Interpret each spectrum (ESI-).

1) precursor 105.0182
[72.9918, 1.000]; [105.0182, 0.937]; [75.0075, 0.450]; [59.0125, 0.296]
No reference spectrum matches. No confident formula. Precursor loses CH2O to 75.0075, CH4O to 72.9918, CH2O2 to 59.0125. Collision energy 27.5.

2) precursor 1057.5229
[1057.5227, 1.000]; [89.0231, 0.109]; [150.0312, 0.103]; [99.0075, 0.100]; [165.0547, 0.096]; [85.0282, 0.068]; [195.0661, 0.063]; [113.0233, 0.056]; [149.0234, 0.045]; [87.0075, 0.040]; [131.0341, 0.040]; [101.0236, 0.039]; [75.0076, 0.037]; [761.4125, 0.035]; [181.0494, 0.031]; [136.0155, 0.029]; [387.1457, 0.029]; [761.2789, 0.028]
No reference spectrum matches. No confident formula. Fragments with one fitting formula: 150.0312 C6H4N3O2-. Collision energy 27.5.

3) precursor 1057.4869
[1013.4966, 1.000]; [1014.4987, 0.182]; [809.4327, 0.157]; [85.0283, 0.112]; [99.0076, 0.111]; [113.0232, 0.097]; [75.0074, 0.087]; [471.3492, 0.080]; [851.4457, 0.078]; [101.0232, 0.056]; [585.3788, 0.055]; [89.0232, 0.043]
Ion C51H77O23-, likely [M-H]- of C51H78O23; structure open. Estimated probability 0.82. Collision energy 27.5.
Assigned peaks: 1013.4966 C50H77O21- (CO2 lost); 851.4457 C44H67O16-; 809.4327 C42H65O15-; 585.3788 C35H53O7-; 471.3492 C30H47O4-

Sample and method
Source given for the study: Sesbania cannabina
MS platform: Q Exactive
Project: Reference metabolome of Sesbania cannabina, several tissues, redundant spectra removed
